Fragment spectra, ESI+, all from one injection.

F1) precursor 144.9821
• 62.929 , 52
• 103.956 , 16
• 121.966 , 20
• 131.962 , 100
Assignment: Reads as inorganic or metal-containing ion. Estimated probability 0.80. RT = 23.7 min

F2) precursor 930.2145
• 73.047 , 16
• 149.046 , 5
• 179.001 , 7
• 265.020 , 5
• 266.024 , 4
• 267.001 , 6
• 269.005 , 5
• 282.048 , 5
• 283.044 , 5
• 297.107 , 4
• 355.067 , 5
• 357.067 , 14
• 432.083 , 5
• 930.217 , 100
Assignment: Low-mass fragments fit 149.046 C6H5N4O+. RT = 24.1 min

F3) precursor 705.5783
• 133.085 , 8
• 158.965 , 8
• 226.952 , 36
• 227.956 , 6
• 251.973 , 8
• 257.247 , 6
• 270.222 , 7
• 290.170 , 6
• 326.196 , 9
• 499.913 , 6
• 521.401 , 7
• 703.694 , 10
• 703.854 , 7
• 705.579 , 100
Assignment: No annotation. RT = 24.4 min

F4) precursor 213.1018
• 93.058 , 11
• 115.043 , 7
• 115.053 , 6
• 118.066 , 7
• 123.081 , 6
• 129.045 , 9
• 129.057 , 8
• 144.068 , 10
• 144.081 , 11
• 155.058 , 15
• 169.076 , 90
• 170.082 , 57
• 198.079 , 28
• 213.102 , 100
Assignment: Likely Harmine, COc1ccc2c(c1)[nH]c1c(C)nccc12 (C13H12N2O, [M+H]+). Likely class: Harmala alkaloids. Estimated probability 0.84. RT = 25.2 min.
Annotated peaks: 93.058 C6H7N+•; 118.066 C8H8N+ loss of C5H5NO; 129.045 C8H5N2+ loss of C5H8O; 144.068 C9H8N2+•; 144.081 C10H10N+ loss of C3H3NO; 169.076 C11H9N2+ loss of C2H4O; 198.079 C12H10N2O+•; 213.102 precursor
Candidates for C13H12N2O [M+H]+, with the chance of each: Harmine, COc1ccc2c(c1)[nH]c1c(C)nccc12 0.84; none of these 0.16

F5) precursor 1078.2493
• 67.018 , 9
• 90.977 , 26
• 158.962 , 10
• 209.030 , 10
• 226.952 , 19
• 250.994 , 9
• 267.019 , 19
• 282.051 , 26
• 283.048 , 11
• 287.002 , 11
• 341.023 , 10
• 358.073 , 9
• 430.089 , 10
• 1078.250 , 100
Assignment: Low-mass fragments fit 67.018 C4H3O+. RT = 26.4 min

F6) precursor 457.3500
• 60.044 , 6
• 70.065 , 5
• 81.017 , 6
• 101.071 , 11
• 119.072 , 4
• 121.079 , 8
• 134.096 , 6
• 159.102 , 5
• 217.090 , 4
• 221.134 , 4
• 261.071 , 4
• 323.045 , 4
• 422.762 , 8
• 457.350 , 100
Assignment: Low-mass fragments fit 159.102 C8H15O3+, 134.096 C9H12N+, 101.071 C4H9N2O+, 70.065 C4H8N+, 60.044 C2H6NO+. Commonly read as 70.065 (proline immonium), though other structures fit. RT = 26.7 min

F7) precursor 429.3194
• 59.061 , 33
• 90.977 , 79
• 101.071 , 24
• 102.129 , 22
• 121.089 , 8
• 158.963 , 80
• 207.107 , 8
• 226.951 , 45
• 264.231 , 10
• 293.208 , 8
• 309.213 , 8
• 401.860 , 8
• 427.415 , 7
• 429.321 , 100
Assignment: Low-mass fragments fit 101.071 C4H9N2O+, 59.061 C2H7N2+. RT = 26.7 min

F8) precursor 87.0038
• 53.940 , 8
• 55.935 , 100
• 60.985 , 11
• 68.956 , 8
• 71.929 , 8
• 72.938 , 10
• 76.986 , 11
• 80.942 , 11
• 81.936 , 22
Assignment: Reads as inorganic or metal-containing ion. Estimated probability 0.80. RT = 27.7 min

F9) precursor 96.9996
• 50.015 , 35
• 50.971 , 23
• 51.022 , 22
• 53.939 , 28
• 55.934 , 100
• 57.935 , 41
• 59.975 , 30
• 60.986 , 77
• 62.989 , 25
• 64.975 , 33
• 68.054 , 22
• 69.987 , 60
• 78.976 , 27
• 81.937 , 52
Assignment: Reads as inorganic or metal-containing ion. Estimated probability 0.65. RT = 27.8 min

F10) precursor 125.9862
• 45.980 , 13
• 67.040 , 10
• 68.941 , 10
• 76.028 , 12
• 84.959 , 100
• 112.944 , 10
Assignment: Reads as inorganic or metal-containing ion. Estimated probability 0.65. RT = 28.0 min

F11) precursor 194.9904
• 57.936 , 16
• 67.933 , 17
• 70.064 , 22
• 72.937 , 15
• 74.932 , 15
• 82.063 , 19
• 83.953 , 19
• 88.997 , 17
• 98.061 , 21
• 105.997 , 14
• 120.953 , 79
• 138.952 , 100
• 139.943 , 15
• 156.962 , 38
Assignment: Reads as inorganic or metal-containing ion. Estimated probability 0.65. RT = 28.3 min

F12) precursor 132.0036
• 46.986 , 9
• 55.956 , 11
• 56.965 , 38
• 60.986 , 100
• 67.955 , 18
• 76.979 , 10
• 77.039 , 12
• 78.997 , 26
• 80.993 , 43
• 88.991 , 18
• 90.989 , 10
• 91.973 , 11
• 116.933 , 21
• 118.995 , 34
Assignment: Unassigned. RT = 29.5 min

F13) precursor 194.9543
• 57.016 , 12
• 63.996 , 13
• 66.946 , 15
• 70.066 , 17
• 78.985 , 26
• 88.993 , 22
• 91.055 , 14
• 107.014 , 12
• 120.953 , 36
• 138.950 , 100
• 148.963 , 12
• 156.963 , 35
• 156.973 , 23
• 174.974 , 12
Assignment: Reads as inorganic or metal-containing ion. Estimated probability 0.65. RT = 29.7 min

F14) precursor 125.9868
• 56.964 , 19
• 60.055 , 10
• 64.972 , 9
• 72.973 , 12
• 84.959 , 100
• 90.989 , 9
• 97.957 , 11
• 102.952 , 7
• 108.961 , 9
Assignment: Reads as inorganic or metal-containing ion. Estimated probability 0.65. RT = 30.0 min

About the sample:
Species: Pseudomonas aeruginosa
Mass spectrometer: timsTOF Pro
This injection: strain: isolate CH4528; time: grown to OD600 about 2; medium: LB medium; extract: methanol; material: bacterial cell pellet; method: reversed-phase C18 LC-MS, ESI positive, timsTOF Pro
Study: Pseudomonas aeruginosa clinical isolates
Keywords: Pseudomonas aeruginosa
